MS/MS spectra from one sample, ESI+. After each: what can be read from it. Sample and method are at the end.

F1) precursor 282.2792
95.0854 79 C7H11+
97.1011 130 C7H13+
100.0756 64 C5H10NO+
109.1012 64 C8H13+
111.1168 94 C8H15+
114.0914 100 C6H12NO+
121.1013 66 C9H13+
128.1072 90 C7H14NO+
135.1171 113 C10H15+
149.1328 105 C11H17+
163.1484 75
247.2425 341 C18H31+ loss of H2O + NH3
265.2530 325 C18H33O+ loss of NH3
282.2796 999 precursor
-> A weak lead: FA 18:1 amide, C18H35NO, [M+H]+. RT = 9.6 min

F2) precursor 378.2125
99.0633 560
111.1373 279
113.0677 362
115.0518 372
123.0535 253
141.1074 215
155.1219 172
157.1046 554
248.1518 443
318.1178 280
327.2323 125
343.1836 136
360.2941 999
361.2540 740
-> Best ion formula, uncertain: C17H32NO8+. This scan alone may not settle the call. RT = 9.6 min

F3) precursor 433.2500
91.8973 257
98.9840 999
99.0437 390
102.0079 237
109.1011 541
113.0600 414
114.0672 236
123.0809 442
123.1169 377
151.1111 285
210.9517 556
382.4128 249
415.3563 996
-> Low-mass fragments fit 123.1169 C9H15+, 123.0809 C8H11O+, 113.0600 C6H9O2+, 109.1011 C8H13+. RT = 9.8 min

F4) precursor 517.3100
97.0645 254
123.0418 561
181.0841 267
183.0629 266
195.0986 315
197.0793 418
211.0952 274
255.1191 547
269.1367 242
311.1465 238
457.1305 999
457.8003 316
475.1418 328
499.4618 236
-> Unknown. RT = 9.6 min

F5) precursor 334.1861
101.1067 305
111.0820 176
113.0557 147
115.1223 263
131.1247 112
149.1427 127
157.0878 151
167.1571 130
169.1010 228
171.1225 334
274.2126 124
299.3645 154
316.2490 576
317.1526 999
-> Low-mass fragments fit 115.1223 C6H15N2+, 101.1067 C5H13N2+. RT = 9.6 min

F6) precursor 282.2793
95.0852 82 C7H11+
97.1009 118 C7H13+
109.1011 62 C8H13+
111.1167 93 C8H15+
114.0913 89 C6H12NO+
121.1012 63 C9H13+
128.1070 88 C7H14NO+
135.1169 111 C10H15+
142.1227 64 C8H16NO+
149.1325 101 C11H17+
163.1482 63
247.2422 331 C18H31+ loss of H2O + NH3
265.2526 288 C18H33O+ loss of NH3
282.2793 999 precursor
-> A weak lead: FA 18:1 amide, C18H35NO, [M+H]+. RT = 9.8 min

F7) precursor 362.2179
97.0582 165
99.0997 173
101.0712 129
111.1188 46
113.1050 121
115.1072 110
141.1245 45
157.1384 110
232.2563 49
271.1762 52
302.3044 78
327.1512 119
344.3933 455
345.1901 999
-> Best ion formula, uncertain: C17H32NO7+. This scan alone may not settle the call. RT = 9.6 min

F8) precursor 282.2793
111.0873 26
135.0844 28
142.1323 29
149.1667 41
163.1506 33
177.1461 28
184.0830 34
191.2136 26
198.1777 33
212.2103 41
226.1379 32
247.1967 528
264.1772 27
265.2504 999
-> Best ion formula, uncertain: C18H36NO+. RT = 9.8 min

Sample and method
Organism: Homo sapiens
Acquired on: LTQ Velos ETD
Preparation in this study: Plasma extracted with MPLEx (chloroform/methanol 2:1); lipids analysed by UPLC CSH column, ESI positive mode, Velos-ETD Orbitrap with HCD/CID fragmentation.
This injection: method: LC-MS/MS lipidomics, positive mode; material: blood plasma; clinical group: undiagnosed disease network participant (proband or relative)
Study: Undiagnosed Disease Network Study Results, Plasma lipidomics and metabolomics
